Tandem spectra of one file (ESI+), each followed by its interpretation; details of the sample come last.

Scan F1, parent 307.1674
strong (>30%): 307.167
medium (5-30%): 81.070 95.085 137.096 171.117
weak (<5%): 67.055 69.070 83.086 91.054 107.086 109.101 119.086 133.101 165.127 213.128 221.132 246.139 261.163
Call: Precursor loses CH2O2 to 261.163. Fragments with one fitting formula: 171.117 C13H15+, 165.127 C11H17O+, 137.096 C9H13O+, 133.101 C10H13+, 119.086 C9H11+, 109.101 C8H13+, 107.086 C8H11+, 95.085 C7H11+, 91.054 C7H7+, 83.086 C6H11+, 81.070 C6H9+. Elutes at 6.1 min.

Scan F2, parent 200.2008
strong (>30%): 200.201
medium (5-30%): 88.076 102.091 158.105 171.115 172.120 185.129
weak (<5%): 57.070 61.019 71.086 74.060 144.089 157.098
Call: Ion formula probably C12H26NO+. Elutes at 6.0 min.

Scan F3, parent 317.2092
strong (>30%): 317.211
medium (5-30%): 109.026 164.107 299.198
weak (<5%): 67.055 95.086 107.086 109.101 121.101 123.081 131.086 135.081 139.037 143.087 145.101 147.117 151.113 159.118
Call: Precursor loses H2O to 299.198. Fragments with one fitting formula: 147.117 C11H15+, 135.081 C9H11O+, 123.081 C8H11O+, 121.101 C9H13+, 109.101 C8H13+, 107.086 C8H11+, 95.086 C7H11+. Elutes at 6.0 min.

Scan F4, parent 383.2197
strong (>30%): 383.218 [C22H32NaO4+ (precursor)]
medium (5-30%): 81.070 [C6H9+] 105.070 [C8H9+] 109.101 [C8H13+] 365.207
weak (<5%): 95.085 [C7H11+] 106.073 107.085 [C8H11+] 121.101 [C9H13+] 133.101 [C10H13+] 145.102 [C11H13+] 161.132 [C12H17+] 179.069 [C8H12NaO3+] 184.073 [C9H12O4+•] 189.128 [C13H17O+ loss of C9H15NaO3] 205.084 [C10H14NaO3+ loss of C12H18O] 284.299 352.957
Call: Ion formula probably C22H32NaO4+. Elutes at 6.1 min.

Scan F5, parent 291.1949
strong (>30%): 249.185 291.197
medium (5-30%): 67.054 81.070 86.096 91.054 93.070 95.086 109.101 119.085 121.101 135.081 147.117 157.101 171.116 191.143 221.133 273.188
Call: Precursor loses C2H2O to 249.185. Fragments with one fitting formula: 157.101 C12H13+, 147.117 C11H15+, 135.081 C9H11O+, 121.101 C9H13+, 119.085 C9H11+, 109.101 C8H13+, 95.086 C7H11+, 93.070 C7H9+, 91.054 C7H7+, 86.096 C5H12N+, 81.070 C6H9+, 67.054 C5H7+. Elutes at 6.1 min.

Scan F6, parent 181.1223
strong (>30%): 181.122 [C11H17O2+ (precursor)]
medium (5-30%): 55.055 [C4H7+ loss of C7H10O2] 81.070 [C6H9+ loss of C5H8O2] 83.086 [C6H11+ loss of C5H6O2] 93.070 [C7H9+ loss of C4H8O2] 95.086 [C7H11+ loss of C4H6O2] 99.044 [C5H7O2+ loss of C6H10] 107.049 [C7H7O+ loss of C4H10O] 107.085 [C8H11+ loss of C3H6O2] 116.972 121.101 [C9H13+ loss of C2H4O2] 123.080 [C8H11O+ loss of C3H6O] 125.060 [C7H9O2+ loss of C4H8] 135.117 [C10H15+ loss of CH2O2] 139.075 [C8H11O2+ loss of C3H6] 145.101 [C11H13+ loss of 2 H2O] 163.112 [C11H15O+ loss of H2O] 166.078
Call: C11H17O2+; most likely C11H16O2 as [M+H]+. No structure assigned. This scan alone may not settle the call. Elutes at 6.1 min.

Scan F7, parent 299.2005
strong (>30%): 282.280 299.201 [C20H27O2+ (precursor)]
medium (5-30%): 57.034 [C3H5O+] 81.070 [C6H9+] 95.049 [C6H7O+] 95.085 [C7H11+] 119.086 [C9H11+ loss of C11H16O2] 133.101 [C10H13+ loss of C10H14O2] 143.085 [C11H11+ loss of C9H16O2] 145.101 [C11H13+ loss of C9H14O2] 157.101 [C12H13+ loss of C8H14O2] 159.117 [C12H15+ loss of C8H12O2] 161.096 [C11H13O+ loss of C9H14O] 171.117 [C13H15+ loss of C7H12O2] 183.117 [C14H15+ loss of C6H12O2] 197.132 [C15H17+ loss of C5H10O2] 215.143 [C15H19O+ loss of C5H8O] 281.190 [C20H25O+ loss of H2O]
Call: Ion formula C20H27O2+; adduct and structure open. Elutes at 6.2 min.

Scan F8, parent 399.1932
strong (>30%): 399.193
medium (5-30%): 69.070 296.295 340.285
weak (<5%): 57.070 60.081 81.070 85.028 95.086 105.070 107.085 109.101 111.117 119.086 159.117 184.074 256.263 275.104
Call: Ion formula probably C25H28NaO3+. Another ion of the same compound would help confirm this. Elutes at 6.2 min.

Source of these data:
Source given for the study: environmental samples
MS platform: Q Exactive
Method: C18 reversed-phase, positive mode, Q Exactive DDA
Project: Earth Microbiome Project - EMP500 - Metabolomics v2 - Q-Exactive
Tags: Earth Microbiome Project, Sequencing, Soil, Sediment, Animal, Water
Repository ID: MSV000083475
